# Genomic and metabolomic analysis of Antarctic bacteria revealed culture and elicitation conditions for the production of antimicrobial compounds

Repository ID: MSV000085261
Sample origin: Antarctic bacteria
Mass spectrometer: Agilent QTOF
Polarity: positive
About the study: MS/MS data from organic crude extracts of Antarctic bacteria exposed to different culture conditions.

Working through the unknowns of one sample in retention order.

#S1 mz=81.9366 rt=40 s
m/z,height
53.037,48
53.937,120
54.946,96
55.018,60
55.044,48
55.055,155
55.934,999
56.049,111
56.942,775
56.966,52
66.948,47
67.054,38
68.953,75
Reads as inorganic or metal-containing ion.

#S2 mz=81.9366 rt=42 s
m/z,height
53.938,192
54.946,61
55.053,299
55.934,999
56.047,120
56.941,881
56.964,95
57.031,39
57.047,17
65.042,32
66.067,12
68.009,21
Reads as inorganic or metal-containing ion.

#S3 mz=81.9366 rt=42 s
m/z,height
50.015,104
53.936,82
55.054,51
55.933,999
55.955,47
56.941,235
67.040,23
Reads as inorganic or metal-containing ion.

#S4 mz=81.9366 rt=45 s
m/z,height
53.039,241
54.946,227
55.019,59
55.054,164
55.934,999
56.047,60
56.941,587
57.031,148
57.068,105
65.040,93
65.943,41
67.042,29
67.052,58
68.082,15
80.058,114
Reads as inorganic or metal-containing ion.

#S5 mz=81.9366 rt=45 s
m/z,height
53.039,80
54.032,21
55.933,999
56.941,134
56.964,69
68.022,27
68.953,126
Reads as inorganic or metal-containing ion.

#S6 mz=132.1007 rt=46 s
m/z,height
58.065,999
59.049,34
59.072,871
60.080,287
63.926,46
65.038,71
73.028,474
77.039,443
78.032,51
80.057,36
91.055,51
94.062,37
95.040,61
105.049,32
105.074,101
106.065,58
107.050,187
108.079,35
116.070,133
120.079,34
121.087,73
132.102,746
Likely formula C6H13NO2 ([M+H]+, ion C6H14NO2+).
Ranked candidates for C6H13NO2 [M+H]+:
- Beta-alanine betaine, C[N+](C)(C)CCC(=O)[O-] 55%
- something else 45%
Peak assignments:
- 58.065 C3H8N+ (loss of C3H6O2)
- 60.080 C3H10N+ (loss of C3H4O2)
- 65.038 C5H5+ (loss of CH9NO2)
- 73.028 C3H5O2+ (loss of C3H9N)
- 116.070 C5H10NO2+ (loss of CH4)
- 132.102 precursor

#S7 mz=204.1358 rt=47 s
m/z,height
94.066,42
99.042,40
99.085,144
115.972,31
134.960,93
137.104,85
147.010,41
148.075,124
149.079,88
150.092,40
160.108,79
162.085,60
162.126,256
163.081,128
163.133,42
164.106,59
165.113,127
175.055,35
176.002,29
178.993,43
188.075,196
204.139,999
Losses from the precursor: C2H2O to 162.126. Small ions: 94.066 C6H8N+. No confident formula. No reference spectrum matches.

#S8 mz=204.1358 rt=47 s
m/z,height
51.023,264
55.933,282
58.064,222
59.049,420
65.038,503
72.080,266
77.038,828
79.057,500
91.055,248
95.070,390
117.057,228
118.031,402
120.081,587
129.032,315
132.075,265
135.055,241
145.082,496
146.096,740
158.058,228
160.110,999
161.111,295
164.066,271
Small ions: 146.096 C10H12N+, 72.080 C4H10N+, 59.049 C3H7O+, 58.064 C3H8N+. No confident formula. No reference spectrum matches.

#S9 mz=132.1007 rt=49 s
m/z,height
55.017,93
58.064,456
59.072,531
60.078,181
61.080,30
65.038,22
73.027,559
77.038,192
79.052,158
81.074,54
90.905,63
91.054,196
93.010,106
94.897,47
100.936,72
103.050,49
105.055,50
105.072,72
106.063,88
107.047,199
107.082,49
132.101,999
Ion formula C6H14NO2+; adduct and structure open. A better scan would help confirm this.
Ranked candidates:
- (2-hydroxy-3-oxopropyl)-trimethylazanium, C[N+](C)(C)CC(O)C=O as [M]+ 17%
- Beta-alanine betaine, C[N+](C)(C)CCC(=O)[O-] as [M+H]+ 13%
- something else 70%
Peak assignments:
- 55.017 C3H3O+ (loss of C3H11NO)
- 58.064 C3H8N+ (loss of C3H6O2)
- 73.027 C3H5O2+ (loss of C3H9N)
- 132.101 precursor

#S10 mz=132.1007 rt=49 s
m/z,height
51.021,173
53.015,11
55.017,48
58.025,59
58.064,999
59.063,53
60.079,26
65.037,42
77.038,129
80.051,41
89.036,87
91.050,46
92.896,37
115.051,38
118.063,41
Ion formula C6H14NO2+; adduct and structure open. A better scan would help confirm this.
Peak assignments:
- 55.017 C3H3O+ (loss of C3H11NO)
- 58.064 C3H8N+ (loss of C3H6O2)
- 65.037 C5H5+ (loss of CH9NO2)

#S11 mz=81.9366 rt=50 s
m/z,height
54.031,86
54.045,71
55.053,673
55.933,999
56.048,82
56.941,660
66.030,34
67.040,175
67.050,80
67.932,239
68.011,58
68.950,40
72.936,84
Reads as inorganic or metal-containing ion.

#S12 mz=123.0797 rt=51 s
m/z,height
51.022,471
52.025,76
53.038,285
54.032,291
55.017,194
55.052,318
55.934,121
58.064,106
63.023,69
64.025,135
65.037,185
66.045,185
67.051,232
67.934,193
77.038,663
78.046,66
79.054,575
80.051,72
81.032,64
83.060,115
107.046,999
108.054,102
Likely formula C8H10O ([M+H]+, ion C8H11O+). Much of the strong signal is not assigned to this ion.

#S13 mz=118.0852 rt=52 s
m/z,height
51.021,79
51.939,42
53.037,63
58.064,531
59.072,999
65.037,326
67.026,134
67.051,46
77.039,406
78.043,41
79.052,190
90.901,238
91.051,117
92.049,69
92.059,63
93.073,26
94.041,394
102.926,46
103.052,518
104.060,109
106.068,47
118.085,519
Tentative composition C5H12NO2+.

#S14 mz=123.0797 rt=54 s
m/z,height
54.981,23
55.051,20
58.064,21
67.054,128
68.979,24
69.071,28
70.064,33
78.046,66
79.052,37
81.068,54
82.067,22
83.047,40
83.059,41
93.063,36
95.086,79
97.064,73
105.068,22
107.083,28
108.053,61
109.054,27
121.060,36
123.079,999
Losses from the precursor: CO to 95.086. Small ions: 95.086 C7H11+, 69.071 C5H9+. No confident formula. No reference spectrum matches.

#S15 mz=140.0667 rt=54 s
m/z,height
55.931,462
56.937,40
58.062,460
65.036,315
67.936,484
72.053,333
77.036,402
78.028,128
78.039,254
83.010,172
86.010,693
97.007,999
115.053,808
Tentative composition C5H11NNaO2+. Another ion of the same compound would help confirm this. Much of the strong signal is not assigned to this ion.

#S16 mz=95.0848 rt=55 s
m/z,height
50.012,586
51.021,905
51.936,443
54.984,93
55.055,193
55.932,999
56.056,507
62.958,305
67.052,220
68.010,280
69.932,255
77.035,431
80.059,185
Tentative composition C7H11+. A better scan would help confirm this. Much of the strong signal is not assigned to this ion.

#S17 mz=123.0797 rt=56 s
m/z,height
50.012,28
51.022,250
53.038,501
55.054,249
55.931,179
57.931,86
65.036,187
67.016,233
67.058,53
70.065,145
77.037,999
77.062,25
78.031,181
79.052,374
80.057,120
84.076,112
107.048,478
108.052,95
Losses from the precursor: C4H8 to 67.016. Small ions: 55.054 C4H7+. No confident formula. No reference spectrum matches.

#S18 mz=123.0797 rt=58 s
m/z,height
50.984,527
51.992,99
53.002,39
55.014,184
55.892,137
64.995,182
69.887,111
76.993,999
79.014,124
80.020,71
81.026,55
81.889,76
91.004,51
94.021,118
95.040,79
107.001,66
Ion formula C8H11O+; adduct and structure open. A better scan would help confirm this. Much of the strong signal is not assigned to this ion.

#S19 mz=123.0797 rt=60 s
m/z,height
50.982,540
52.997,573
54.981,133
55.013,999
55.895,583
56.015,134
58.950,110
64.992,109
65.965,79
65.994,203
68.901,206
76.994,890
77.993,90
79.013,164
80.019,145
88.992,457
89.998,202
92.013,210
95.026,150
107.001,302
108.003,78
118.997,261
Ion formula C8H11O+; adduct and structure open. A better scan would help confirm this. Much of the strong signal is not assigned to this ion.

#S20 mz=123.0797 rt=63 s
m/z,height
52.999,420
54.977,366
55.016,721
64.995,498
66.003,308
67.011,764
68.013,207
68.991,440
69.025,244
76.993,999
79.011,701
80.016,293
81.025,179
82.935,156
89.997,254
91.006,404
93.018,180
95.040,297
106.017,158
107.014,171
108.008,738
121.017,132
Tentative composition C8H11O+. A better scan would help confirm this.

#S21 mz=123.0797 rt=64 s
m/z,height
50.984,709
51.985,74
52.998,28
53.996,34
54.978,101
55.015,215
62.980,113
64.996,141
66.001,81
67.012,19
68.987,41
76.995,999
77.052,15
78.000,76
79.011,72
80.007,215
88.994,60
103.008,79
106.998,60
Ion formula C8H11O+; adduct and structure open. A better scan would help confirm this. Much of the strong signal is not assigned to this ion.

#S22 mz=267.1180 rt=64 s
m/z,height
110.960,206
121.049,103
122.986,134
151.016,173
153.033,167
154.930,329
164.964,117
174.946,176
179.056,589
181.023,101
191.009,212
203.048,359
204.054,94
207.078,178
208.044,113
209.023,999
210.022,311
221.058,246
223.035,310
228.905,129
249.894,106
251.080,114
Losses from the precursor: C3H9N to 208.044. No confident formula. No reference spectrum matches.
